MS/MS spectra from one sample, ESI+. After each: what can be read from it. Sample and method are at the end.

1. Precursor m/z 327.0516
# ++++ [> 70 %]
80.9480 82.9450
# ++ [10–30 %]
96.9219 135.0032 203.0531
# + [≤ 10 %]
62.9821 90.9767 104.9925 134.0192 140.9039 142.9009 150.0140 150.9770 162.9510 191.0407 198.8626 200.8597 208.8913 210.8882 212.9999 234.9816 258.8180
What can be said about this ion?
Reads as inorganic or metal-containing ion. Confidence 0.80. Retention time: 15 s.

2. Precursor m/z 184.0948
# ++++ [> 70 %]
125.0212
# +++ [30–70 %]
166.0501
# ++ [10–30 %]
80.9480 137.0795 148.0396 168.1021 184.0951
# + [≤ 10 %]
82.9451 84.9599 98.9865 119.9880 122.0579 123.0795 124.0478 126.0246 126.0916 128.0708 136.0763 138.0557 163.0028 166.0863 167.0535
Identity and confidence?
Precursor loses C3H9N to 125.0212. Composition C7H15NNaO3+; not identified further. This scan alone may not settle the call. Retention time: 16 s.

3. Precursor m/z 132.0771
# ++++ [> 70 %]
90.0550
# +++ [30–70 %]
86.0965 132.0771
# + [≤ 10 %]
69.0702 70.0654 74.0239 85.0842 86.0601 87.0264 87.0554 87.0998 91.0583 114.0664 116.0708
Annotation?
Likely Creatine, CN(CC(=O)O)C(=N)N (C4H9N3O2, [M+H]+). Likely class: Carboxylic acids and derivatives. Confidence 0.89. Retention time: 17 s.
Possible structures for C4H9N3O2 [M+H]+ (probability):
- Creatine, CN(CC(=O)O)C(=N)N (0.89)
- none of these (0.11)

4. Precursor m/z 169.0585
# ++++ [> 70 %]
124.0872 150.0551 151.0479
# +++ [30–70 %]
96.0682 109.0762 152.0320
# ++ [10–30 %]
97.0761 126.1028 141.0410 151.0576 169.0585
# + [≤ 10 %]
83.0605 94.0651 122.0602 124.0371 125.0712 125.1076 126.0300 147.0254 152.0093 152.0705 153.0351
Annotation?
Precursor loses NH3 to 152.0320, H2O to 151.0479. Likely Glutamine, NC(=O)CCC(N)C(=O)O (C5H10N2O3, [M+Na]+). Retention time: 17 s.

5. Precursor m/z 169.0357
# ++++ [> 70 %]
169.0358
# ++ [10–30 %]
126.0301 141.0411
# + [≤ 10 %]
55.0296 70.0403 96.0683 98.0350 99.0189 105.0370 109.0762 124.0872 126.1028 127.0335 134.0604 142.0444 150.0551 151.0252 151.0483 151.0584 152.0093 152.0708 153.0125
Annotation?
Precursor loses NH3 to 152.0093, CO to 141.0411, HNCO to 126.0301. Main product ions: 141.0411 C4H5N4O2+, 126.0301 C4H4N3O2+, 99.0189 C3H3N2O2+, 98.0350 C3H4N3O+. Tentatively Uric acid, O=c1[nH]c(=O)c2[nH]c(O)nc2[nH]1 (C5H4N4O3, [M+H]+). Confidence 0.61. Retention time: 20 s.
Possible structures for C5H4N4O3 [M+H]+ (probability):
- Uric acid, O=c1[nH]c(=O)c2[nH]c(O)nc2[nH]1 (0.61)
- 2,4-dihydro-1H-pyrazolo[4,3-d]pyrimidine-3,5,7-trione, O=c1[nH]c(=O)c2[nH][nH]c(=O)c2[nH]1 (0.12)
- 3-hydroxy-7,9-dihydropurine-2,8-dione, O=c1[nH]c2cnc(=O)n(O)c2[nH]1 (0.04)
- (2,4,6-trioxo-1,3-diazinan-5-yl)cyanamide, N#CNC1C(=O)NC(=O)NC1=O (0.03)
- none of these (0.20)

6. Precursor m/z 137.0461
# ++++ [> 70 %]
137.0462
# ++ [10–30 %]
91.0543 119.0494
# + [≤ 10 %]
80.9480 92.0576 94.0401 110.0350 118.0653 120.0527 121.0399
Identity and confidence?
Peaks explained: 110.0350 C4H4N3O+, 94.0401 C4H4N3+. Composition C5H5N4O+; not identified further. Retention time: 20 s.

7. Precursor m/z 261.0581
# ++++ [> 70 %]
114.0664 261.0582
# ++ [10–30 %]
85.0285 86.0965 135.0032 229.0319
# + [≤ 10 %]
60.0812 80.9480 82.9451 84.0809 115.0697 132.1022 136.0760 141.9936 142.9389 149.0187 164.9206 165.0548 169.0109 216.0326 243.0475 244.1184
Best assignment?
Precursor loses CH4O to 229.0319. Small ions: 114.0664 C4H8N3O+, 85.0285 C4H5O2+. No confident formula. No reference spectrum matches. Retention time: 21 s.

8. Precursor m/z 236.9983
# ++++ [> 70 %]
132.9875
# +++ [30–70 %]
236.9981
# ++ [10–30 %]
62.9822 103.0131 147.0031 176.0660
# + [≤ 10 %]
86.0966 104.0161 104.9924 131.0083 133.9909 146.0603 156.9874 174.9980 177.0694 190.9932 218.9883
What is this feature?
Reads as inorganic or metal-containing ion. This scan alone may not settle the call. Confidence 0.78. Retention time: 21 s.

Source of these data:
Species: Homo sapiens
Mass spectrometer: Q Exactive
Study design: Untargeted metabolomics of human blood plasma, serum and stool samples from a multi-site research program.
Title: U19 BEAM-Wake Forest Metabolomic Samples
